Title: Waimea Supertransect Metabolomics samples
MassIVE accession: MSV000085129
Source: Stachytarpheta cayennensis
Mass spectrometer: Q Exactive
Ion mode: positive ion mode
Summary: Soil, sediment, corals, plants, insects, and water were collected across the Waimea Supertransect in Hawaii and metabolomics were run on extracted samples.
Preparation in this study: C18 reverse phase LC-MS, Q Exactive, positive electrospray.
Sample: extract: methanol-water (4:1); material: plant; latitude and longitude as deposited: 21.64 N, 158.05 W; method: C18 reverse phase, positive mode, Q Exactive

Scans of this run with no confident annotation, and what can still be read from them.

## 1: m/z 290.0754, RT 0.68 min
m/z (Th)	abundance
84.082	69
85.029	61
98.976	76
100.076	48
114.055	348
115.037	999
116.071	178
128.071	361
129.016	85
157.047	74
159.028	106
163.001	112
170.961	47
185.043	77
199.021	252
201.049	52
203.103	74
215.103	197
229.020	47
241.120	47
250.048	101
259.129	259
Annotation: Fragments with one fitting formula: 128.071 C6H10NO2+, 116.071 C5H10NO2+, 114.055 C5H8NO2+, 85.029 C4H5O2+.

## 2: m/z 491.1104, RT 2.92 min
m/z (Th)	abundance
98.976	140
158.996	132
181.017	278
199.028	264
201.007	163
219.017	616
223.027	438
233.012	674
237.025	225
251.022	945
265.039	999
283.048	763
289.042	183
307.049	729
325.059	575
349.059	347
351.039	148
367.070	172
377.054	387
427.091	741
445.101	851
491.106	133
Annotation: Reads as metal adduct ion. (p = 0.52)

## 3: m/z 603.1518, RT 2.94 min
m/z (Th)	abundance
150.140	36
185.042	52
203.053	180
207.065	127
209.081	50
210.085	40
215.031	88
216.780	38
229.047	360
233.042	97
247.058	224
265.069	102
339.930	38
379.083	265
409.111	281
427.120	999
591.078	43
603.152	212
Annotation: C23H32NaO17+; most likely C23H32O17 as [M+Na]+. No structure assigned. (p = 0.84).
Annotated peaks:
185.042 = C6H10NaO5+
203.053 = C6H12NaO6+
207.065 = C11H11O4+
209.081 = C11H13O4+
215.031 = C10H8NaO4+
229.047 = C11H10NaO4+
233.042 = C10H10NaO5+
247.058 = C11H12NaO5+
265.069 = C11H14NaO6+
409.111 = C17H22NaO10+
427.120 = C17H24NaO11+
603.152 = precursor

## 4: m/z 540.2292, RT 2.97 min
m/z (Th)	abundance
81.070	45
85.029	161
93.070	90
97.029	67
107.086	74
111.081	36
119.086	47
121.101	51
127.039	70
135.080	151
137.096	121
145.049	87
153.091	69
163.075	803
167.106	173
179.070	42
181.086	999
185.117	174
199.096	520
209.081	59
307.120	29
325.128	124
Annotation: C22H38NO14+; most likely C22H34O14 as [M+NH4]+. No structure assigned. A better scan would help confirm this. (p = 0.84).
Annotated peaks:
81.070 = C6H9+
85.029 = C4H5O2+
93.070 = C7H9+
97.029 = C5H5O2+
107.086 = C8H11+
119.086 = C9H11+
121.101 = C9H13+
127.039 = C6H7O3+
135.080 = C9H11O+
137.096 = C9H13O+
145.049 = C6H9O4+
153.091 = C9H13O2+
163.075 = C10H11O2+
167.106 = C10H15O2+
179.070 = C10H11O3+
181.086 = C10H13O3+
185.117 = C10H17O3+
199.096 = C10H15O4+
209.081 = C11H13O4+

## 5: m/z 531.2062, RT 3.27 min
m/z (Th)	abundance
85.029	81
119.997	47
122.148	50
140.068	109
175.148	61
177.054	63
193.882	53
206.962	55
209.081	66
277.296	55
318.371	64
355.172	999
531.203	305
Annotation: C22H36NaO13+; most likely C22H36O13 as [M+Na]+. No structure assigned. Another ion of the same compound would help confirm this. (p = 0.79).
Annotated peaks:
85.029 = C4H5O2+
175.148 = C13H19+
177.054 = C10H9O3+
206.962 = CH3O12+
209.081 = C11H13O4+
355.172 = C16H28NaO7+
531.203 = precursor

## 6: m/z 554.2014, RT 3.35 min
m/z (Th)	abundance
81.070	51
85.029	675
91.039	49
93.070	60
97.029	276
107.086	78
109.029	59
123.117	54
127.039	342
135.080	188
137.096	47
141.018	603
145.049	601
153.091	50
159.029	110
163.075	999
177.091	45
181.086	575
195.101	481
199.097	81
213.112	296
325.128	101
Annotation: Ranked ion formulas (unconfirmed): C29H32NO10+ 0.86. If C29H32NO10+: peaks explained: 325.128 C16H21O7+, 213.112 C11H17O4+, 199.097 C10H15O4+, 195.101 C11H15O3+, 181.086 C10H13O3+, 177.091 C11H13O2+, 163.075 C10H11O2+, 159.029 C6H7O5+, 153.091 C9H13O2+, 145.049 C6H9O4+, 141.018 C6H5O4+, 137.096 C9H13O+, 135.080 C9H11O+, 127.039 C6H7O3+, 123.117 C9H15+, 109.029 C6H5O2+, 107.086 C8H11+, 97.029 C5H5O2+, 93.070 C7H9+, 91.039 C3H7O3+, 85.029 C4H5O2+, 81.070 C6H9+.

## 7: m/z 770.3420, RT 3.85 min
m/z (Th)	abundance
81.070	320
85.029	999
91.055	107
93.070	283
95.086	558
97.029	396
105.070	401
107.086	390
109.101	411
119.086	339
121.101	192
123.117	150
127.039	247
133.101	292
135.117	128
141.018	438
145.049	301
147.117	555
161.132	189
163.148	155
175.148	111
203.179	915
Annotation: Fragments with one fitting formula: 163.148 C12H19+, 161.132 C12H17+, 147.117 C11H15+, 141.018 C6H5O4+, 135.117 C10H15+, 133.101 C10H13+, 127.039 C6H7O3+, 123.117 C9H15+, 121.101 C9H13+, 119.086 C9H11+, 109.101 C8H13+, 107.086 C8H11+, 105.070 C8H9+, 97.029 C5H5O2+, 95.086 C7H11+, 93.070 C7H9+, 91.055 C7H7+, 85.029 C4H5O2+, 81.070 C6H9+.

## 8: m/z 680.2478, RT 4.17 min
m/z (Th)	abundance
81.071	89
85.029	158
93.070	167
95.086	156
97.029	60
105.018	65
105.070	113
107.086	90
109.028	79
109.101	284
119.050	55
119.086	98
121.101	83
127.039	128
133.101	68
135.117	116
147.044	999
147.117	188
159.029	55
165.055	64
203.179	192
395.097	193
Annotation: Fragments with one fitting formula: 159.029 C6H7O5+, 147.117 C11H15+, 135.117 C10H15+, 133.101 C10H13+, 127.039 C6H7O3+, 121.101 C9H13+, 119.086 C9H11+, 109.101 C8H13+, 109.028 C6H5O2+, 107.086 C8H11+, 105.070 C8H9+, 105.018 C3H5O4+, 97.029 C5H5O2+, 95.086 C7H11+, 93.070 C7H9+, 85.029 C4H5O2+. Ranked ion formulas (unconfirmed): C39H38NO10+ 0.45.

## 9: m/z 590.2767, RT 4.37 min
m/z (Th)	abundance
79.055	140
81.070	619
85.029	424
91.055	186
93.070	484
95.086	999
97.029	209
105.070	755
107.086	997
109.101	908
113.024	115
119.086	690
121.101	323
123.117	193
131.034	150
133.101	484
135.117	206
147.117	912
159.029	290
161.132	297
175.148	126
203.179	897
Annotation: Fragments with one fitting formula: 161.132 C12H17+, 147.117 C11H15+, 135.117 C10H15+, 133.101 C10H13+, 131.034 C5H7O4+, 123.117 C9H15+, 121.101 C9H13+, 119.086 C9H11+, 113.024 C5H5O3+, 109.101 C8H13+, 107.086 C8H11+, 105.070 C8H9+, 97.029 C5H5O2+, 95.086 C7H11+, 93.070 C7H9+, 91.055 C7H7+, 85.029 C4H5O2+, 81.070 C6H9+, 79.055 C6H7+. Commonly read as 91.055 (benzyl or tropylium), though other structures fit. Ranked ion formulas (unconfirmed): C31H44NO8S+ 0.20.

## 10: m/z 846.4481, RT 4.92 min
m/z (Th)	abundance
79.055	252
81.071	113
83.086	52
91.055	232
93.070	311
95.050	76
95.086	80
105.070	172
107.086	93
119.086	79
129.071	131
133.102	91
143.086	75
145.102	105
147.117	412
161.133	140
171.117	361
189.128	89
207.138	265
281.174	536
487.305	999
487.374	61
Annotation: C41H68NO17+; most likely C41H64O17 as [M+NH4]+. No structure assigned. (p = 0.79).
Annotated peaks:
79.055 = C6H7+
81.071 = C6H9+
83.086 = C6H11+
91.055 = C7H7+
93.070 = C7H9+
95.050 = C6H7O+
95.086 = C7H11+
105.070 = C8H9+
107.086 = C8H11+
119.086 = C9H11+
129.071 = C10H9+
133.102 = C10H13+
143.086 = C11H11+
145.102 = C11H13+
147.117 = C11H15+
161.133 = C12H17+
171.117 = C13H15+
189.128 = C13H17O+
207.138 = C13H19O2+
281.174 = C16H25O4+
487.305 = C29H43O6+

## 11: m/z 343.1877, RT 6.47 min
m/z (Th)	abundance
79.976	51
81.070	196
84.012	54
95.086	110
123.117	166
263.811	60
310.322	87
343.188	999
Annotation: Best ion formula, uncertain: C19H28NaO4+. (p = 0.82).
Annotated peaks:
81.070 = C6H9+
95.086 = C7H11+
123.117 = C9H15+
343.188 = precursor

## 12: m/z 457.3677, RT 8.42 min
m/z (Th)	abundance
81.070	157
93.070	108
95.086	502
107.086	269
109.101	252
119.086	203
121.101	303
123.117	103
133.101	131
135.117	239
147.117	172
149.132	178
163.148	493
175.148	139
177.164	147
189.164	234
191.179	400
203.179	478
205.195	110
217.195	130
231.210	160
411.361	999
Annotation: C30H49O3+; most likely C30H48O3 as [M+H]+. No structure assigned. (p = 0.96).
Annotated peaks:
81.070 = C6H9+
93.070 = C7H9+
95.086 = C7H11+
107.086 = C8H11+
109.101 = C8H13+
119.086 = C9H11+
121.101 = C9H13+
123.117 = C9H15+
133.101 = C10H13+
135.117 = C10H15+
147.117 = C11H15+
149.132 = C11H17+
163.148 = C12H19+
175.148 = C13H19+
177.164 = C13H21+
189.164 = C14H21+
191.179 = C14H23+
203.179 = C15H23+
205.195 = C15H25+
217.195 = C16H25+
Possible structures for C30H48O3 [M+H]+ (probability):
Oleanolic acid, CC1(C)CCC2(C(=O)O)CCC3(C)C(=CCC4C5(C)CCC(O)C(C)(C)C5CCC43C)C2C1, p=0.30
Ursolic acid, CC1CCC2(C(=O)O)CCC3(C)C(=CCC4C5(C)CCC(O)C(C)(C)C5CCC43C)C2C1C, p=0.15
CC(C)=C1CCC2(C(=O)O)CCC3(C)C(CCC4C5(C)CCC(O)C(C)(C)C5CCC43C)C12, p=0.08
28-oxoallobetulin, CC1(C)CCC23CCC4(C)C(CCC5C6(C)CCC(O)C(C)(C)C6CCC54C)C2C1OC3=O, p=0.04
Maprounic acid, CC1(C)CCC2(C(=O)O)CC=C3C(C)(CCC4C3(C)CCC3C(C)(C)C(O)CCC43C)C2C1, p=0.03
other, p=0.40
